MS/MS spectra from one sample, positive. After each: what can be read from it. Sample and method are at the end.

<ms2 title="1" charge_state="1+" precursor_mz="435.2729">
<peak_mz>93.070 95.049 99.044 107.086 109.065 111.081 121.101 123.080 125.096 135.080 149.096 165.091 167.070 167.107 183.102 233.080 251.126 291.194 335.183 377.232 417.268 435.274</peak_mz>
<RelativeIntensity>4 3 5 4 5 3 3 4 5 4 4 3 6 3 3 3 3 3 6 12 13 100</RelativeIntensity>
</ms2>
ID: By mass alone: 149.096 C10H13O+, 135.080 C9H11O+, 125.096 C8H13O+, 123.080 C8H11O+, 121.101 C9H13+, 111.081 C7H11O+, 109.065 C7H9O+, 107.086 C8H11+, 99.044 C5H7O2+, 95.049 C6H7O+, 93.070 C7H9+. Observed at 3.7 min.

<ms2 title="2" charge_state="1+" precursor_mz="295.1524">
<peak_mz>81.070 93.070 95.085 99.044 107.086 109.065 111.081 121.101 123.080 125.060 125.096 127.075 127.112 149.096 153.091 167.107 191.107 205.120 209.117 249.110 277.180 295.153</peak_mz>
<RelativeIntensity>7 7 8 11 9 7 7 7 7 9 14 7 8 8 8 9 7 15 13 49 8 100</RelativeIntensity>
<annotation>"C6H9+" "C7H9+" "C7H11+" "C5H7O2+" "C8H11+" "C7H9O+" "C7H11O+" "C9H13+" "C8H11O+" "C7H9O2+" "C8H13O+" "C7H11O2+" "C8H15O+" "C10H13O+" "C9H13O2+" "C10H15O2+" "C12H15O2+" "C11H18NaO2+ loss of C3H6O3" "C12H17O3+ loss of C2H7NaO2" "C12H18NaO4+ loss of C2H6O" "" "C14H24NaO5+ (precursor)"</annotation>
</ms2>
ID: Best ion formula, uncertain: C14H24NaO5+. Another ion of the same compound would help confirm this. Observed at 3.7 min.

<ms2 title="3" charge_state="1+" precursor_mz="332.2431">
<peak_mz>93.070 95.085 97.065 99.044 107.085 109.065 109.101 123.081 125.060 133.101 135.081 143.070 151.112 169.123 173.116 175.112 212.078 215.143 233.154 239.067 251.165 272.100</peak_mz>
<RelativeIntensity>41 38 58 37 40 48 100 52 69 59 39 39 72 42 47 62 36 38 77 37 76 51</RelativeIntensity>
<annotation>"C7H9+" "C7H11+" "C6H9O+" "C5H7O2+" "C8H11+" "C7H9O+" "C8H13+" "C8H11O+" "C7H9O2+" "C10H13+" "C9H11O+" "C7H11O3+" "C10H15O+" "C10H17O2+" "C9H17O3+" "C12H15O+" "" "C15H19O+" "C15H21O2+ loss of C2H13NO3" "" "" ""</annotation>
</ms2>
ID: Best ion formula, uncertain: C17H34NO5+. A better scan would help confirm this. Observed at 3.9 min.

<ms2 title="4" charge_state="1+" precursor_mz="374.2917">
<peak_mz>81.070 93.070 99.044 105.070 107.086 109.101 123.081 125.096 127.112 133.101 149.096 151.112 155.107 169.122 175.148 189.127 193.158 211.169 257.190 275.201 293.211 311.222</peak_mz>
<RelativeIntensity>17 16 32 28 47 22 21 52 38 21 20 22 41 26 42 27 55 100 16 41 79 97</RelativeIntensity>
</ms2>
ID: By mass alone: 169.122 C10H17O2+, 155.107 C9H15O2+, 151.112 C10H15O+, 149.096 C10H13O+, 133.101 C10H13+, 127.112 C8H15O+, 125.096 C8H13O+, 123.081 C8H11O+, 109.101 C8H13+, 107.086 C8H11+, 105.070 C8H9+, 99.044 C5H7O2+, 93.070 C7H9+, 81.070 C6H9+. Observed at 3.7 min.

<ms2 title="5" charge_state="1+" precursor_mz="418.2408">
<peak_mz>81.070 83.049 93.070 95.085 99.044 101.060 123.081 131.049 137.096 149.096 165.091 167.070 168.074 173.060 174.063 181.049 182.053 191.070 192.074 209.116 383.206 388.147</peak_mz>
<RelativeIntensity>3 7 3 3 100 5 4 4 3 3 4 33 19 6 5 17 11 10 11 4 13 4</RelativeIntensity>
<annotation>"" "C5H7O+" "" "" "C5H7O2+" "C5H9O2+" "" "" "" "" "" "C9H11O3+" "" "C11H9O2+" "" "C9H9O4+" "" "C11H11O3+" "" "" "" ""</annotation>
</ms2>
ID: Best ion formula, uncertain: C16H32N7O6+. Another ion of the same compound would help confirm this. Observed at 3.9 min.

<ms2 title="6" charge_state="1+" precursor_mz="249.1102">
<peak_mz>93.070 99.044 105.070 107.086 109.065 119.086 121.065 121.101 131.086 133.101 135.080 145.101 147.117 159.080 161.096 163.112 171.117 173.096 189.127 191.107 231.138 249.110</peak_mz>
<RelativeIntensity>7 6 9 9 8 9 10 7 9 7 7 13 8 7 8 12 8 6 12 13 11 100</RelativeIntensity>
<annotation>"C7H9+" "C5H7O2+" "C8H9+" "C8H11+" "C7H9O+" "C9H11+" "C8H9O+" "C9H13+" "C10H11+" "C10H13+" "C9H11O+" "C11H13+" "C11H15+" "C11H11O+ loss of CH7NaO3" "C11H13O+ loss of CH5NaO3" "C11H15O+ loss of CH3NaO3" "" "C12H13O+ loss of H5NaO3" "" "C12H15O2+ loss of H3NaO2" "" "C12H18NaO4+ (precursor)"</annotation>
</ms2>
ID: Likely formula C12H18O4 ([M+Na]+, ion C12H18NaO4+). Another ion of the same compound would help confirm this. Observed at 3.7 min.

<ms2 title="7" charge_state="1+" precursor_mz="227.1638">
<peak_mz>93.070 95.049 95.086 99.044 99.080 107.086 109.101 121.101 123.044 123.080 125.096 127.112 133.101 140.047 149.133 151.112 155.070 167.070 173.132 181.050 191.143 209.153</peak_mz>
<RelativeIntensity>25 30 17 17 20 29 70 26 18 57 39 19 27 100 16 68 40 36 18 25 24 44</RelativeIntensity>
<annotation>"C7H9+" "C6H7O+" "C7H11+" "C5H7O2+" "C6H11O+" "C8H11+" "C8H13+" "C9H13+" "C7H7O2+" "C8H11O+" "C8H13O+" "C8H15O+" "C10H13+ loss of C3H10O3" "" "C11H17+ loss of C2H6O3" "C10H15O+ loss of C3H8O2" "C8H11O3+ loss of C5H12" "" "C13H17+ loss of 3 H2O" "" "C13H19O+ loss of 2 H2O" "C13H21O2+ loss of H2O"</annotation>
</ms2>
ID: Likely formula C13H22O3 ([M+H]+, ion C13H23O3+). Observed at 3.8 min.
Candidates for C13H22O3 [M+H]+, with the chance of each: 6,6-dimethyl-2,5,10-undecanetrione, CC(=O)CCCC(C)(C)C(=O)CCC(C)=O 19% | other 81%

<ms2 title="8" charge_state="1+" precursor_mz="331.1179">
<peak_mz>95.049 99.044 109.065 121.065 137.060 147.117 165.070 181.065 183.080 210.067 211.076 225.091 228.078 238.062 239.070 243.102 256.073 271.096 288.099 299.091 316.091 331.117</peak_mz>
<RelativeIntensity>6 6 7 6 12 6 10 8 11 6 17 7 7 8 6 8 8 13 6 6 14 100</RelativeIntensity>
<annotation>"C6H7O+" "C5H7O2+" "C7H9O+" "C8H9O+" "C8H9O2+" "C11H15+" "C13H9+" "C13H9O+" "C13H11O+" "C14H10O2+•" "C14H11O2+" "C15H13O2+" "C14H12O3+•" "C15H10O3+•" "C15H11O3+ loss of C3H8O3" "C15H15O3+ loss of C3H4O3" "C15H12O4+•" "C16H15O4+ loss of C2H4O2" "C16H16O5+•" "C17H15O5+ loss of CH4O" "" "C18H19O6+ (precursor)"</annotation>
</ms2>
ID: Best ion formula, uncertain: C18H19O6+. A better scan would help confirm this. Observed at 3.7 min.

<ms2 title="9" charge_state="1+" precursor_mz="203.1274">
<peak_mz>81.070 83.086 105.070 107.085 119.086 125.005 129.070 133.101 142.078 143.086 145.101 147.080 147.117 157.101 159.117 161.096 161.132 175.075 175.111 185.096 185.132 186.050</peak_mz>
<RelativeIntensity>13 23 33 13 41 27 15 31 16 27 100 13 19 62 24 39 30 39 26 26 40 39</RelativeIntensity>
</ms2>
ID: Best ion formula, uncertain: C10H19O4+. A better scan would help confirm this. Observed at 3.9 min.

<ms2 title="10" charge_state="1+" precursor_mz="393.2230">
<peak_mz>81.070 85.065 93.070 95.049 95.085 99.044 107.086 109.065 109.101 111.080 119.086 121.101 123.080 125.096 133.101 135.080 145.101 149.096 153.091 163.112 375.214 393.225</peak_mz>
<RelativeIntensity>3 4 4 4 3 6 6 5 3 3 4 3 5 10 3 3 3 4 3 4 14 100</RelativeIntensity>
<annotation>"C6H9+" "C5H9O+" "C7H9+" "C6H7O+" "C7H11+" "C5H7O2+" "C8H11+" "C7H9O+" "C8H13+" "C7H11O+" "C9H11+" "C9H13+" "C8H11O+" "C8H13O+" "C10H13+" "C9H11O+" "C11H13+" "C10H13O+" "C9H13O2+" "C11H15O+" "C20H32NaO5+ loss of H2O" "C20H34NaO6+ (precursor)"</annotation>
</ms2>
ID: Likely formula C20H34O6 ([M+Na]+, ion C20H34NaO6+). Observed at 3.7 min.

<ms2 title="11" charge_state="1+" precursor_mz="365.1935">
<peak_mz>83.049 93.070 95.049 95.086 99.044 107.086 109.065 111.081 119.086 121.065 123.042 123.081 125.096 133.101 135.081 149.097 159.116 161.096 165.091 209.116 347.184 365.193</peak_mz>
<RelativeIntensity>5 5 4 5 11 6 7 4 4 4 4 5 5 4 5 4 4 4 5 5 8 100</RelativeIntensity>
<annotation>"C5H7O+" "C7H9+" "C6H7O+" "C7H11+" "C5H7O2+" "C8H11+" "C7H9O+" "C7H11O+" "C9H11+" "C8H9O+" "C5H8NaO2+" "C8H11O+" "C8H13O+" "C10H13+" "C9H11O+" "C10H13O+" "C12H15+" "C11H13O+" "C10H13O2+" "" "C18H28NaO5+ loss of H2O" "C18H30NaO6+ (precursor)"</annotation>
</ms2>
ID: Best ion formula, uncertain: C18H30NaO6+. Observed at 3.8 min.

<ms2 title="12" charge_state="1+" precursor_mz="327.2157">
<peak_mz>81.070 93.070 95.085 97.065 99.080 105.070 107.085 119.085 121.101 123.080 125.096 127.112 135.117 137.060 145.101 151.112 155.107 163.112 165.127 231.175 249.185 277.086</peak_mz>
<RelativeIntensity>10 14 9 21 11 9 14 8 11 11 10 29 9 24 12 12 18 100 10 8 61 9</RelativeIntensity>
<annotation>"C6H9+" "C7H9+" "C7H11+" "C6H9O+" "C6H11O+" "C8H9+" "C8H11+" "C9H11+" "C9H13+" "C8H11O+" "C8H13O+" "C8H15O+" "C10H15+" "C8H9O2+" "C11H13+" "C10H15O+" "C9H15O2+" "C11H15O+" "C11H17O+" "C16H23O+ loss of C2H8O4" "C16H25O2+ loss of C2H6O3" ""</annotation>
</ms2>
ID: Likely formula C18H30O5 ([M+H]+, ion C18H31O5+). Observed at 3.9 min.

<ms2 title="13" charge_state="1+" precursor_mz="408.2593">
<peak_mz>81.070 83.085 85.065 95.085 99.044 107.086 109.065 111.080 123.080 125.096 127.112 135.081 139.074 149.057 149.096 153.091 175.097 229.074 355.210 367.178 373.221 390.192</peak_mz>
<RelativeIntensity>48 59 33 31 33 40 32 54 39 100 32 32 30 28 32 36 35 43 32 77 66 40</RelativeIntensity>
<annotation>"C6H9+" "C6H11+" "C5H9O+" "C7H11+" "C5H7O2+" "C8H11+" "C7H9O+" "C7H11O+" "C8H11O+" "C8H13O+" "C8H15O+" "C9H11O+" "C8H11O2+" "" "C10H13O+" "C9H13O2+" "C8H15O4+" "" "C19H31O6+ loss of 2 H2O + NH3" "" "C19H33O7+ loss of H2O + NH3" ""</annotation>
</ms2>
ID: Likely formula C19H34O8 ([M+NH4]+, ion C19H38NO8+). A better scan would help confirm this. Observed at 3.9 min.

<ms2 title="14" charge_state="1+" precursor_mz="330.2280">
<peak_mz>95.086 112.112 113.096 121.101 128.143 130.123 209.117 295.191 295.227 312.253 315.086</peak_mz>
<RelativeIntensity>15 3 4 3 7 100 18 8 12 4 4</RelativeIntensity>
<annotation>"C7H11+" "" "" "" "" "" "" "C17H27O4+ loss of H2O + NH3" "" "" ""</annotation>
</ms2>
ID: Best ion formula, uncertain: C17H32NO5+. A better scan would help confirm this. Observed at 3.8 min.

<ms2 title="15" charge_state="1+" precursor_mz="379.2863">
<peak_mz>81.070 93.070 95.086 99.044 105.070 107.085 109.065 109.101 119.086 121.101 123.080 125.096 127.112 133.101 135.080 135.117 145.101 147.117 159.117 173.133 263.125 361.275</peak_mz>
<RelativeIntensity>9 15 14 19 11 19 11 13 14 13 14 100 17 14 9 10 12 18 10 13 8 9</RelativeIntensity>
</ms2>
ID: By mass alone: 173.133 C13H17+, 159.117 C12H15+, 147.117 C11H15+, 145.101 C11H13+, 135.117 C10H15+, 135.080 C9H11O+, 133.101 C10H13+, 127.112 C8H15O+, 125.096 C8H13O+, 123.080 C8H11O+, 121.101 C9H13+, 119.086 C9H11+, 109.101 C8H13+, 109.065 C7H9O+, 107.085 C8H11+, 105.070 C8H9+, 99.044 C5H7O2+, 95.086 C7H11+, 93.070 C7H9+, 81.070 C6H9+. Tentative formulas, best first: C20H43O4S+ 0.08. Observed at 3.8 min.

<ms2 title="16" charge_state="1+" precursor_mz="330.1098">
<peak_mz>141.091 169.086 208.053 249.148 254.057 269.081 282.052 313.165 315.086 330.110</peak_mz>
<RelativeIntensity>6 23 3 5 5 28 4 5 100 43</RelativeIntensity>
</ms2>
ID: Reads as metal adduct ion. Observed at 3.7 min.

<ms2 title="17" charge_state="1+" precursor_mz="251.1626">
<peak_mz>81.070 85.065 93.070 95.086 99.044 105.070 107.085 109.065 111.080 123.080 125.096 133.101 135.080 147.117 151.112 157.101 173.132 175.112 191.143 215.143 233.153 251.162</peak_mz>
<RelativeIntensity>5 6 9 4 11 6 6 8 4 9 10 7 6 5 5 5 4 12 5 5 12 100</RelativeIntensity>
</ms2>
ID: Losses from the precursor: H2O to 233.153. By mass alone: 173.132 C13H17+, 151.112 C10H15O+, 147.117 C11H15+, 135.080 C9H11O+, 133.101 C10H13+, 125.096 C8H13O+, 123.080 C8H11O+, 111.080 C7H11O+, 109.065 C7H9O+, 107.085 C8H11+, 105.070 C8H9+, 99.044 C5H7O2+, 95.086 C7H11+, 93.070 C7H9+, 85.065 C5H9O+, 81.070 C6H9+. Observed at 3.9 min.

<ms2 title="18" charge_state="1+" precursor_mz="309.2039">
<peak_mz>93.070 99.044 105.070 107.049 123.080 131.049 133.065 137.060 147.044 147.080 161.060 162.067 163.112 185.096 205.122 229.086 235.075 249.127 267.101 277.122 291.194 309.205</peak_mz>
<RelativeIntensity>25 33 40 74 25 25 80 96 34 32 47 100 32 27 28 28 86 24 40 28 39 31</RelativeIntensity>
<annotation>"C7H9+" "C5H7O2+" "C8H9+" "C7H7O+" "C8H11O+" "C9H7O+" "C9H9O+" "C8H9O2+" "C9H7O2+" "C10H11O+" "C10H9O2+" "C10H10O2+•" "C11H15O+" "" "C13H17O2+" "" "" "" "" "" "" "C18H29O4+ (precursor)"</annotation>
</ms2>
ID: Best ion formula, uncertain: C18H29O4+. Observed at 3.9 min.

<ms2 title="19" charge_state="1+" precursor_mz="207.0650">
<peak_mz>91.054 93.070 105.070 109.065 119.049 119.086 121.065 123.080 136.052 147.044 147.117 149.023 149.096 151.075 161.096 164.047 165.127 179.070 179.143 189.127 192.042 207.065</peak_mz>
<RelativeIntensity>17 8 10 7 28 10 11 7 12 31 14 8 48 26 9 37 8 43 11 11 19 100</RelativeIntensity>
<annotation>"C7H7+" "C7H9+" "C8H9+" "C7H9O+ loss of C4H2O3" "C8H7O+ loss of C3H4O3" "C9H11+ loss of C2O4" "C8H9O+ loss of C3H2O3" "C8H11O+ loss of C3O3" "C8H8O2+•" "C9H7O2+ loss of C2H4O2" "" "C8H5O3+ loss of C3H6O" "" "C9H11O2+ loss of C2O2" "" "C9H8O3+•" "" "C10H11O3+ loss of CO" "" "" "C10H8O4+•" "C11H11O4+ (precursor)"</annotation>
</ms2>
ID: The ion is C11H11O4+. Observed at 3.9 min.

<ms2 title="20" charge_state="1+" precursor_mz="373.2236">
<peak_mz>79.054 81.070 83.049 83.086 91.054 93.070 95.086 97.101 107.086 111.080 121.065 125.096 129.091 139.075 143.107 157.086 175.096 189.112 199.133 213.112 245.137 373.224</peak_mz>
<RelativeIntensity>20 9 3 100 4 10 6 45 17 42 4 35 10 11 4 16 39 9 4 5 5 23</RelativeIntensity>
<annotation>"C6H7+" "C6H9+" "" "C6H11+" "" "C7H9+" "C7H11+" "C7H13+" "C8H11+" "C7H11O+" "C8H9O+" "C8H13O+" "C7H13O2+" "C8H11O2+" "C8H15O2+" "C8H13O3+" "C8H15O4+" "C9H17O4+" "" "C11H17O4+" "" "C19H33O7+ (precursor)"</annotation>
</ms2>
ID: Best ion formula, uncertain: C19H33O7+. A better scan would help confirm this. Observed at 3.9 min.

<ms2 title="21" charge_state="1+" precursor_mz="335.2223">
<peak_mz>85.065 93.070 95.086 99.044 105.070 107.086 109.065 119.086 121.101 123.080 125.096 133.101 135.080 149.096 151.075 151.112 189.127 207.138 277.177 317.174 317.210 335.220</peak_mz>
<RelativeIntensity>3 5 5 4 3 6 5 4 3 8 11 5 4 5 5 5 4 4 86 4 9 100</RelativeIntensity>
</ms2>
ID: Best ion formula, uncertain: C20H31O4+. A better scan would help confirm this. Observed at 3.9 min.

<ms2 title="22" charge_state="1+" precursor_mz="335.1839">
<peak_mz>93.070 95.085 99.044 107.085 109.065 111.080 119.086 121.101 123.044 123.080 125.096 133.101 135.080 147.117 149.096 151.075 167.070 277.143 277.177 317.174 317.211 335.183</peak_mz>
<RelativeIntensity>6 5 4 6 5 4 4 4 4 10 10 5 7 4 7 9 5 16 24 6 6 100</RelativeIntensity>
<annotation>"C7H9+" "C7H11+" "C5H7O2+" "C8H11+" "C7H9O+" "C7H11O+" "C9H11+" "C9H13+" "C7H7O2+" "C8H11O+" "C8H13O+" "C10H13+" "C9H11O+" "C11H15+" "C10H13O+" "C9H11O2+" "C9H11O3+" "" "C15H26NaO3+ loss of C2H2O2" "" "" "C17H28NaO5+ (precursor)"</annotation>
</ms2>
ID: Best ion formula, uncertain: C17H28NaO5+. A better scan would help confirm this. Observed at 3.9 min.

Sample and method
Organism listed for the study: Homo sapiens
MS platform: Q Exactive
Preparation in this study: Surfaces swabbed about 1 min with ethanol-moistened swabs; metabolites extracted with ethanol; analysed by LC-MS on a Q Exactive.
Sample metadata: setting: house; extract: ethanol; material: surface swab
Dataset: Homechem LCMS data
Tags: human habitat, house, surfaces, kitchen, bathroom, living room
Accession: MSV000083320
